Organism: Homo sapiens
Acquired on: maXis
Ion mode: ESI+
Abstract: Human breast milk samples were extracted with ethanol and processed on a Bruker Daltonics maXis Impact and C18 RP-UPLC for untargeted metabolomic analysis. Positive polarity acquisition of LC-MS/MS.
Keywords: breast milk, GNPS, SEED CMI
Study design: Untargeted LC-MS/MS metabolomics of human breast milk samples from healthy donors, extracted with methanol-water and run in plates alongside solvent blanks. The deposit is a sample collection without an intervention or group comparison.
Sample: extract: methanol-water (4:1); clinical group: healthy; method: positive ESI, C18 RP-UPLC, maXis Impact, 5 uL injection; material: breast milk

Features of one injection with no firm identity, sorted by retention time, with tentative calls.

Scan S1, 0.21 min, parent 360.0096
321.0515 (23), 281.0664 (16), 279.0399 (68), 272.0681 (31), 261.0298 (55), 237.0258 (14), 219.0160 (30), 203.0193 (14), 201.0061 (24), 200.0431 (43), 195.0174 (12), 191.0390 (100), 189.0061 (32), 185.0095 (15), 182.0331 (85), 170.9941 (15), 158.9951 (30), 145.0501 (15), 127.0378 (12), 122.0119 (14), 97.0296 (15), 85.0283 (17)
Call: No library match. No formula scored well. By mass alone: 85.0283 C4H5O2+.

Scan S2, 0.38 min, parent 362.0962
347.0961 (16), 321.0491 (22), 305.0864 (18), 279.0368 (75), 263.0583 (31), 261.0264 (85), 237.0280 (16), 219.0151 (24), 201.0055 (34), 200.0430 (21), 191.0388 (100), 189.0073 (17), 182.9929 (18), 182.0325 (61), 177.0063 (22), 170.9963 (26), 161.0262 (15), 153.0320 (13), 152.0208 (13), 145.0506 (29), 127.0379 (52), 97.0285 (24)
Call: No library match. No formula scored well. Losses from the precursor: C6H10O5 to 200.0430, C6H12O6 to 182.0325. By mass alone: 97.0285 C5H5O2+.

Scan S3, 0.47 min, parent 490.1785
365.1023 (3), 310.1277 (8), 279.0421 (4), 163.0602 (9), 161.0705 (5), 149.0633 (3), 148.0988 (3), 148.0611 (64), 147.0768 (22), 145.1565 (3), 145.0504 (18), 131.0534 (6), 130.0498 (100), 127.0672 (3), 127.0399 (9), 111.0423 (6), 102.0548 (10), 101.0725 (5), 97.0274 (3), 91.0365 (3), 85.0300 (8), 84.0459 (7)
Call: Likely magnesium adduct ion: MgC17H30N4O11+.

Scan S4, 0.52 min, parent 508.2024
365.1086 (11, C14H21O11+), 337.0919 (3), 331.1035 (3), 288.9589 (3), 264.0695 (8), 261.0308 (3), 204.0832 (4), 198.9690 (3), 186.0730 (6), 168.0707 (3), 167.0872 (4), 166.0863 (59, C9H12NO2+), 164.0650 (4), 163.0638 (6), 161.0286 (3), 149.0569 (7), 145.0513 (6), 144.0303 (4), 131.0506 (8), 128.0403 (3), 121.0838 (10), 120.0802 (100, C8H10N+)
Call: Ion formula probably C21H34NO13+. Another ion of the same compound would help confirm this.

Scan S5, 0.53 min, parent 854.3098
513.2086 (3), 513.1684 (6), 512.1733 (18, C20H32O15+•), 511.1616 (100), 370.0794 (1), 367.1324 (3), 366.1395 (27, C14H24NO10+), 365.1021 (14, C21H17O6+), 350.1407 (3), 264.0679 (2), 205.0884 (11), 204.0869 (72, C8H14NO5+), 187.0751 (2), 186.0755 (18, C8H12NO4+), 168.0636 (17), 166.0870 (7, C9H12NO2+), 163.0599 (4), 145.0484 (2), 144.0595 (2), 138.0540 (15, C7H8NO2+), 126.0544 (7, C6H8NO2+), 107.0506 (2)
Call: Ion formula probably C32H56NO25+. Class: Organooxygen compounds. A better scan would help confirm this.

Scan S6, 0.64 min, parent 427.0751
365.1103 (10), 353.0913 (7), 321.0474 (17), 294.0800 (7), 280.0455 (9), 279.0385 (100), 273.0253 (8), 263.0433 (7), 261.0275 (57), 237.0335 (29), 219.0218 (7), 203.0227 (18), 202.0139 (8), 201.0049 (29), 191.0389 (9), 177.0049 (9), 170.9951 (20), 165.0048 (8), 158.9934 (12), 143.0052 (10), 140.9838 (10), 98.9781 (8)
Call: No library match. No formula scored well.

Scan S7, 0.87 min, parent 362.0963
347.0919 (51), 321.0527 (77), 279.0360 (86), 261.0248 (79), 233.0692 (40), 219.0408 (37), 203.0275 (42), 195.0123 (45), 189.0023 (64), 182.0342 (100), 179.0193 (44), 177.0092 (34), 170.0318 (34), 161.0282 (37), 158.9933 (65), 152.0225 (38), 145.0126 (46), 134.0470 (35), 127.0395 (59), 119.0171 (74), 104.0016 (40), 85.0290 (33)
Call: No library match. No formula scored well. By mass alone: 127.0395 C6H7O3+, 85.0290 C4H5O2+.

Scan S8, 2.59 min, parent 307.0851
307.0845 (35, C13H15N4O3S+ (precursor)), 305.1595 (7), 243.1467 (9), 242.1079 (15), 241.1063 (56), 213.1171 (28), 204.0427 (100), 198.0981 (8), 186.0327 (14, C6H8N3O2S+ (*S(=O)(=O)Nc1nc(C)cc(C)n1)), 184.0034 (16), 148.0434 (10, C5H10NO2S+), 138.0551 (9, C7H8NO2+), 136.0395 (23, C7H6NO2+), 125.0894 (7), 124.0877 (54), 123.0792 (42, C6H9N3+•), 122.0675 (10), 120.0454 (42), 108.0455 (22), 96.0679 (16), 95.0604 (8, C5H7N2+), 93.0324 (15)
Call: Likely Cc1cc(C)nc(NS(=O)(=O)c2ccc(NC=O)cc2)n1 (C13H14N4O3S, [M+H]+). Class: Benzene and substituted derivatives.
Possible structures for C13H14N4O3S [M+H]+ (probability): Cc1cc(C)nc(NS(=O)(=O)c2ccc(NC=O)cc2)n1 0.71 | none of these 0.29

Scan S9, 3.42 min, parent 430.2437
430.2450 (10, C21H36NO8+ (precursor)), 348.8738 (5), 313.8617 (7), 307.9825 (6), 301.0784 (7), 298.9286 (6), 292.0767 (7), 288.9495 (6), 263.9367 (7), 256.8651 (7), 217.1270 (13), 216.1229 (100, C10H18NO4+), 214.9405 (6), 214.8966 (6), 196.1294 (6), 182.9970 (5), 159.0650 (23, C7H11O4+), 134.9614 (6), 123.1175 (17, C9H15+), 120.0776 (7), 115.0388 (12, C5H7O3+), 86.9089 (7)
Call: Ion formula probably C21H36NO8+.

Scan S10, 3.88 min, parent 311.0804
311.0806 (15, C12H15N4O4S+ (precursor)), 246.1038 (2), 245.1028 (15, C12H13N4O2+ (loss of H2O2S)), 236.0347 (5), 230.0794 (7), 218.0219 (7, C6H8N3O4S+ (*S(=O)(=O)Nc1cc(OC)nc(OC)n1)), 173.0592 (11), 158.0090 (2), 157.0777 (8), 157.0468 (5), 157.0124 (2), 156.0765 (100, C6H10N3O2+ (*Nc1cc(OC)nc(OC)n1)), 156.0112 (30, C6H6NO2S+ (*S(=O)(=O)c1ccc(N)cc1)), 155.0656 (6), 154.0616 (16, C6H8N3O2+ (*Nc1cc(OC)nc(OC)n1)), 141.0528 (8), 127.0510 (4), 126.0648 (2), 110.0589 (2), 109.0484 (3), 108.0444 (41, C6H6NO+), 92.0510 (9)
Call: Likely Sulfadimethoxine, COc1cc(NS(=O)(=O)c2ccc(N)cc2)nc(OC)n1 (C12H14N4O4S, [M+H]+). Class: Benzene and substituted derivatives.
Possible structures for C12H14N4O4S [M+H]+ (probability): Sulfadimethoxine, COc1cc(NS(=O)(=O)c2ccc(N)cc2)nc(OC)n1 0.78 | sulphamoprine, COc1cc(OC)nc(NS(=O)(=O)c2ccc(N)cc2)n1 0.09 | Sulfadoxine, COc1ncnc(NS(=O)(=O)c2ccc(N)cc2)c1OC 0.05 | none of these 0.08

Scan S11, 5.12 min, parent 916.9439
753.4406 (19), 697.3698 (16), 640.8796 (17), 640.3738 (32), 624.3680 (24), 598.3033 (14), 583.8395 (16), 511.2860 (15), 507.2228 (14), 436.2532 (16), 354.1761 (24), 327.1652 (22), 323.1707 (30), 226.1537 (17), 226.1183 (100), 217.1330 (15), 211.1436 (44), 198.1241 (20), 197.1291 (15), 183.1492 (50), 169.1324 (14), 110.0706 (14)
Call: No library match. No formula scored well. By mass alone: 110.0706 C5H8N3+.

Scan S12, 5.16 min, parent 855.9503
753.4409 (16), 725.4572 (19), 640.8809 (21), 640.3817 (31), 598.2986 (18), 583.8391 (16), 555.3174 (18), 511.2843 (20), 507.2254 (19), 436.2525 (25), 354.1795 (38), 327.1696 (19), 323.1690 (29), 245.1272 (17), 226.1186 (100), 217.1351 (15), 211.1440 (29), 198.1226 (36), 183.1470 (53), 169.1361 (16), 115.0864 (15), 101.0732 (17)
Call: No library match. No formula scored well. By mass alone: 115.0864 C5H11N2O+.

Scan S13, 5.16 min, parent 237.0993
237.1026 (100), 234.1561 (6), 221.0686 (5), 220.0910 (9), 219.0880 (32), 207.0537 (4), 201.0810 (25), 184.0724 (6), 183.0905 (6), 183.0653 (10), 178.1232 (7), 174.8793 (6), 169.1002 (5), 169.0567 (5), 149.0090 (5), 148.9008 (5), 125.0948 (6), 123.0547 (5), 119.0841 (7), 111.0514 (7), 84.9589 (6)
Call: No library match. No formula scored well. Losses from the precursor: H2O to 219.0880. By mass alone: 169.1002 C13H13+.

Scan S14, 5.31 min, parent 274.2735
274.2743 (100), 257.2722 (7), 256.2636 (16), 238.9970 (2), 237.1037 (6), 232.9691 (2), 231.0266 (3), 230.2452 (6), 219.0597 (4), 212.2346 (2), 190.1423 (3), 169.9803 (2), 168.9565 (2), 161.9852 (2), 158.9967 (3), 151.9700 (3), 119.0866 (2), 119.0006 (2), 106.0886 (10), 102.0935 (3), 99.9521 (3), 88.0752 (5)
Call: The ion is C16H36NO2+.

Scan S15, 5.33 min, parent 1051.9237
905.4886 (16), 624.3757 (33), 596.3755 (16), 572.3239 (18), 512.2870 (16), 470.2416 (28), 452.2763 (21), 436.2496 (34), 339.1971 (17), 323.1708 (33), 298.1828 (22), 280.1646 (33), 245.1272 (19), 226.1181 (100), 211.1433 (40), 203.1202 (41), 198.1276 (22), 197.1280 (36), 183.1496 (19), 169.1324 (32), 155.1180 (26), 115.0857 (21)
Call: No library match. No formula scored well. By mass alone: 155.1180 C8H15N2O+, 115.0857 C5H11N2O+.

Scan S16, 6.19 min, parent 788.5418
786.6170 (9), 617.7686 (6), 606.5668 (9), 605.5446 (13), 604.5391 (18, C35H75NO4P+), 603.5391 (50), 601.1793 (6), 595.9334 (7), 590.0887 (6), 548.1144 (6), 545.9812 (6), 540.3049 (7), 434.0341 (5), 366.9637 (9), 341.3036 (7, C21H41O3+), 337.2713 (7), 270.9200 (5), 263.2374 (6, C18H31O+), 185.0776 (17), 184.0745 (100, C12H10NO+), 171.9908 (6), 136.9154 (9)
Call: Likely formula C42H78NO10P ([M+H]+, ion C42H79NO10P+). Class: Glycerophospholipids.

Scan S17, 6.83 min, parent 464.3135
464.3170 (9, C23H47NO6P+ (precursor)), 450.9992 (3), 447.3075 (5), 446.3057 (10), 391.2867 (3), 390.2848 (4), 326.9293 (3), 315.9345 (3), 311.3163 (5), 310.3081 (50), 293.3033 (18), 292.2992 (100, C20H38N+), 258.0068 (4), 251.1298 (3), 199.8805 (3), 173.0141 (3), 155.0120 (8), 150.9579 (3), 98.9847 (3), 97.1045 (3), 95.0841 (3), 83.0881 (4)
Call: Probably LPE O-18:2, C23H46NO6P, as [M+H]+. A better scan would help confirm this.

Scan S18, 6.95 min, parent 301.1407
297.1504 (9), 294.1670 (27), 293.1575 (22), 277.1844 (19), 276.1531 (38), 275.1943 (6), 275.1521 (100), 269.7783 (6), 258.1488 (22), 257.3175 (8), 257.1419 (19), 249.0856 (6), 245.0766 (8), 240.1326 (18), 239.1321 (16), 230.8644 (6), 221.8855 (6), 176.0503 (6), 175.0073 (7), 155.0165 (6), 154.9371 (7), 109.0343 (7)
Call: The ion is C16H22NaO4+. Another ion of the same compound would help confirm this. Much of the strong signal is not assigned to this ion.

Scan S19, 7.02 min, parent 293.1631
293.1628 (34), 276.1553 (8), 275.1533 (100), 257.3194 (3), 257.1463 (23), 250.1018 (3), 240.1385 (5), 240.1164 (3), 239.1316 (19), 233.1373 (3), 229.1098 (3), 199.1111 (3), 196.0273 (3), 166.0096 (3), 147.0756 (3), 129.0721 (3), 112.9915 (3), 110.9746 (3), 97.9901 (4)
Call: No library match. Tentative formulas, best first: C11H25N4O3S+ (51% of fragment height). Losses from the precursor: H2O to 275.1533, 3 H2O to 239.1316.

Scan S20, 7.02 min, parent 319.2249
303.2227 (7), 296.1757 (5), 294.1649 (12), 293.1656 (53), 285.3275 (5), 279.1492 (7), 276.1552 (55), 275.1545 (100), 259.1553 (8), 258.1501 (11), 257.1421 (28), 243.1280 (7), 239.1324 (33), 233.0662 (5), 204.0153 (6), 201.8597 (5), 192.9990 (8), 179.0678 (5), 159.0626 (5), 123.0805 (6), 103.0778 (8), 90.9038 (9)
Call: Ion formula probably C18H32NaO3+. Another ion of the same compound would help confirm this. Much of the strong signal is not assigned to this ion.

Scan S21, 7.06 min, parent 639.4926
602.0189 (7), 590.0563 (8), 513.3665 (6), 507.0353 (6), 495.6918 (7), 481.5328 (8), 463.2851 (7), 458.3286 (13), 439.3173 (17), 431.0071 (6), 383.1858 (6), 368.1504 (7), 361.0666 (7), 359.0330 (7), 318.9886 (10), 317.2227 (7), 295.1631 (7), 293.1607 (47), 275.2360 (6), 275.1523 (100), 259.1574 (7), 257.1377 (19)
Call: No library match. Tentative formulas, best first: C36H67N2O7+ (60% of fragment height).

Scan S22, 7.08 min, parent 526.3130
523.3272 (8), 507.3478 (8), 466.2328 (9), 465.2343 (48), 426.3114 (16), 354.3128 (10), 342.3079 (33), 341.3060 (100, C21H41O3+), 341.2280 (9), 309.2895 (7), 264.2720 (10), 245.1437 (9), 242.0485 (8), 237.1090 (7), 216.9914 (7), 184.0737 (37, C5H15NO4P+), 167.9811 (12), 155.0137 (10), 137.1400 (9), 124.9368 (10), 106.0545 (7), 98.9837 (19, H4O4P+)
Call: Tentatively the lipid LPS 18:0 (C24H48NO9P, [M+H]+).
